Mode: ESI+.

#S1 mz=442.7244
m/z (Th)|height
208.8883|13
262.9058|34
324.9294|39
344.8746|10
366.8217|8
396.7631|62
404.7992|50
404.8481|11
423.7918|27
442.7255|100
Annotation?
Reads as inorganic or metal-containing ion. It comes off at 77 s.

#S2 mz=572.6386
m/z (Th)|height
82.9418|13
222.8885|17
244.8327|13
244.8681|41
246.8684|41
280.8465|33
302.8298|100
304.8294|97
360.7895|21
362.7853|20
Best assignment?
Reads as inorganic or metal-containing ion. This scan alone may not settle the call. It comes off at 80 s.

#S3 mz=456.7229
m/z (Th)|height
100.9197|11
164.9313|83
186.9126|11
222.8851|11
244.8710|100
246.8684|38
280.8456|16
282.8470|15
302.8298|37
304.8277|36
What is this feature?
Reads as inorganic or metal-containing ion. It comes off at 80 s.

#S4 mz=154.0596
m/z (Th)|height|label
112.0343|18|
136.0477|100|C4H7N3NaO+
136.9298|16|
Identity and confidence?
[M+Na]+ of C4H9N3O2, probably Creatine, CN(CC(=O)O)C(=N)N. It comes off at 83 s.
Ranked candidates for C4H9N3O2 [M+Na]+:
- Creatine, CN(CC(=O)O)C(=N)N (0.71)
- none of these (0.29)

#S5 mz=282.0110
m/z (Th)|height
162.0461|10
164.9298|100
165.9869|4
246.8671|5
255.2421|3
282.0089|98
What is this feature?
Reads as inorganic or metal-containing ion. It comes off at 103 s.

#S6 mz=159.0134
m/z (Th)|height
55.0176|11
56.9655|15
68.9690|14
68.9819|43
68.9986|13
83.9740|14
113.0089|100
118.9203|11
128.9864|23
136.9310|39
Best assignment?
Formula: undetermined. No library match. It comes off at 119 s.

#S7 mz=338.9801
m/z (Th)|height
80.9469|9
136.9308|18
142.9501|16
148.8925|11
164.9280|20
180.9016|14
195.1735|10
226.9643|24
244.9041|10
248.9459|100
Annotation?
Reads as inorganic or metal-containing ion. It comes off at 121 s.

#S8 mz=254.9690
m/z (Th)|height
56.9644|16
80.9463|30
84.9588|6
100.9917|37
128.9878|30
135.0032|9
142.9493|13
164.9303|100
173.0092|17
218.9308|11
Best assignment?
Reads as inorganic or metal-containing ion. It comes off at 125 s.

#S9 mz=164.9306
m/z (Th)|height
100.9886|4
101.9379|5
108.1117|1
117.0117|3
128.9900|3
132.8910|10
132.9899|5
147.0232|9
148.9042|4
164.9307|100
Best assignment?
Reads as inorganic or metal-containing ion. This scan alone may not settle the call. It comes off at 130 s.

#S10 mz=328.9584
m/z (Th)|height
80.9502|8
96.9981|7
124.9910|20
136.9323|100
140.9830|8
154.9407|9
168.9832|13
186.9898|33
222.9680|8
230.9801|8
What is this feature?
Reads as inorganic or metal-containing ion. It comes off at 138 s.

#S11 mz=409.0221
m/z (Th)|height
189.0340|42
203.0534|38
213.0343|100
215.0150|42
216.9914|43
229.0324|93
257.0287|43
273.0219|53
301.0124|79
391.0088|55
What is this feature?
Likely iron adduct ion: FeC16H17O9+. This scan alone may not settle the call. It comes off at 144 s.

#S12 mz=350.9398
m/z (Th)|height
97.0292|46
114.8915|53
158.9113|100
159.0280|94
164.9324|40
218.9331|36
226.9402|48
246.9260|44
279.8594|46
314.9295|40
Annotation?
Best ion formula, uncertain: C10H5ClN4NaO3S2+. It comes off at 150 s.

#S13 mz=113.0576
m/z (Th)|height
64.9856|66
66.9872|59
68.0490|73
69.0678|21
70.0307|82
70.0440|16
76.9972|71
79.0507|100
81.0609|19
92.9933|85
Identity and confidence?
Mass differences fit CO2 to 69.0678. Formula: undetermined. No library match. It comes off at 150 s.

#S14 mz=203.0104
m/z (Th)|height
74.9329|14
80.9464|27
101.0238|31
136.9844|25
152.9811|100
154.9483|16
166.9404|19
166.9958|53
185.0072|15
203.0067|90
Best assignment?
Reads as inorganic or metal-containing ion. It comes off at 158 s.

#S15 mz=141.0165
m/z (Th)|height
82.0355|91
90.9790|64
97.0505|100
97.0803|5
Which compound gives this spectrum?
Best ion formula, uncertain: C4H6NaO4+. Much of the strong signal is not assigned to this ion. It comes off at 162 s.

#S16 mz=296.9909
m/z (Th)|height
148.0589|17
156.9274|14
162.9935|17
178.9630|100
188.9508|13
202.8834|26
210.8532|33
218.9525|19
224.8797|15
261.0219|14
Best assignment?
Reads as inorganic or metal-containing ion. It comes off at 167 s.

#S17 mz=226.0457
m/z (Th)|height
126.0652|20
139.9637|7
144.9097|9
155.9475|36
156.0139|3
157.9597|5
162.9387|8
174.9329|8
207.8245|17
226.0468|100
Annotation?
Reads as inorganic or metal-containing ion. It comes off at 168 s.

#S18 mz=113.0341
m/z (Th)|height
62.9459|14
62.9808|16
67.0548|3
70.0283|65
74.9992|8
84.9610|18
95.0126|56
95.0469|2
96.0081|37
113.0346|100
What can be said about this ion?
Mass differences fit NH3 to 96.0081, HNCO to 70.0283. Formula: undetermined. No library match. It comes off at 169 s.

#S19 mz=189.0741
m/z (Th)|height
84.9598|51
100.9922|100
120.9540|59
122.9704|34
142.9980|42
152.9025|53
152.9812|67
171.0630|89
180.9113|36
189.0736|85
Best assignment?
Mass differences fit H2O to 171.0630. Formula: undetermined. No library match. It comes off at 177 s.

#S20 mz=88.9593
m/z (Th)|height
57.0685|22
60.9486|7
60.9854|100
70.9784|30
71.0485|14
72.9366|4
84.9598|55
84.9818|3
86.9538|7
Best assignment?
Reads as inorganic or metal-containing ion. It comes off at 179 s.

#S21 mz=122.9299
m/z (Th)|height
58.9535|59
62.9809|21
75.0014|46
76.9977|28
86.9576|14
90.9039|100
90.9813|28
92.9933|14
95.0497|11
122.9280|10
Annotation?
Reads as inorganic or metal-containing ion. It comes off at 179 s.

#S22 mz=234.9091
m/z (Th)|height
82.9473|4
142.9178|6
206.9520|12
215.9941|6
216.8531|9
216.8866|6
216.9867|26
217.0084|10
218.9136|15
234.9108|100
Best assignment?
Reads as inorganic or metal-containing ion. It comes off at 191 s.

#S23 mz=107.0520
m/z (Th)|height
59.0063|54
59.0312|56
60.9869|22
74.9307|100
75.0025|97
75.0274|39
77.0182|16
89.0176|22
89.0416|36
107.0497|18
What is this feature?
Mass differences fit H2O to 89.0416. Formula: undetermined. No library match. It comes off at 192 s.

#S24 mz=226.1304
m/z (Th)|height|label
84.9582|9|
85.0623|8|
86.0966|8|C5H12N+
132.0501|7|
181.1099|100|C8H13N4O+
183.8842|6|
191.0939|52|C9H11N4O+
194.8603|11|
208.1183|44|
226.1302|18|C9H16N5O2+ precursor
Identity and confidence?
Best ion formula, uncertain: C9H16N5O2+. The call may need more than this one scan. It comes off at 193 s.

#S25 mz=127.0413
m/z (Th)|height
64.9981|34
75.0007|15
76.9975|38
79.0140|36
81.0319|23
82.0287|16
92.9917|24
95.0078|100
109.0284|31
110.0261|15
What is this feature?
Formula: undetermined. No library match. It comes off at 195 s.

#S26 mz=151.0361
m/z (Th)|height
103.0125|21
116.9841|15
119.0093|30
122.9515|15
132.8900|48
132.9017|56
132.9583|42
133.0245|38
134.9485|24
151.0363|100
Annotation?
Mass differences fit H2O to 133.0245, CH4O to 119.0093. Formula: undetermined. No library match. It comes off at 203 s.

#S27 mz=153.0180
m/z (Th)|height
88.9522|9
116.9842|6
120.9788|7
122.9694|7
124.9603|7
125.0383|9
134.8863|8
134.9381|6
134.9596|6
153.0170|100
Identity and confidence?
Reads as inorganic or metal-containing ion. It comes off at 255 s.

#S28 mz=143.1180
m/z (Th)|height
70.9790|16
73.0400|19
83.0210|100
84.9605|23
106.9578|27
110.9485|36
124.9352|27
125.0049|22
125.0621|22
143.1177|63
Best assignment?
Best ion formula, uncertain: C7H15N2O+. This scan alone may not settle the call. It comes off at 261 s.

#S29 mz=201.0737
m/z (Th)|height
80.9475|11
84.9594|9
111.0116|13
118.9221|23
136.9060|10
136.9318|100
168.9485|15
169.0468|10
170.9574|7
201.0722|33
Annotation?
Reads as inorganic or metal-containing ion. It comes off at 269 s.

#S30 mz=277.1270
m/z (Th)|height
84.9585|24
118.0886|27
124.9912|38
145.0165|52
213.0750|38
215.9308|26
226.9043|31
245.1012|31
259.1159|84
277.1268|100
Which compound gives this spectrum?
Mass differences fit H2O to 259.1159, CH4O to 245.1012. Formula: undetermined. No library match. It comes off at 293 s.

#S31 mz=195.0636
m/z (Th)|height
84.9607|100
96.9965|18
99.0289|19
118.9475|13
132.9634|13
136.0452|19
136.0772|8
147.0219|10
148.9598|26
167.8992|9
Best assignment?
Best ion formula, uncertain: C8H12NaO4+. Much of the strong signal is not assigned to this ion. It comes off at 301 s.

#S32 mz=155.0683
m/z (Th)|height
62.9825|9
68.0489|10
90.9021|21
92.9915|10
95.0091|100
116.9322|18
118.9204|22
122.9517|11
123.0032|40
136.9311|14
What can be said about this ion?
Formula: undetermined. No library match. It comes off at 317 s.

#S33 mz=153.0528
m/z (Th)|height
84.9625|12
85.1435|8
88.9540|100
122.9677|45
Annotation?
Best ion formula, uncertain: C4H5N6O+. Much of the strong signal is not assigned to this ion. It comes off at 320 s.

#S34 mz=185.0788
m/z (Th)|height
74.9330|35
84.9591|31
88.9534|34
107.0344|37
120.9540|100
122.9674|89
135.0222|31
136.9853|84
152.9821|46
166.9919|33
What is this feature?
Formula: undetermined. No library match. It comes off at 321 s.

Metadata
Species: Mus musculus
Instrument: 6545 Q-TOF LC/MS
Run details: material: bronchoalveolar lavage fluid; treatment: ARDS, LPS; health: ARDS; extract: chloroform-methanol-water (1:3:1); latitude and longitude as deposited: 40.00 N, 83.02 W
Data set: Untargeted metabolomics of mice BALF (treatment of ARDS with EVs) (POS mode 1E4 1E3)
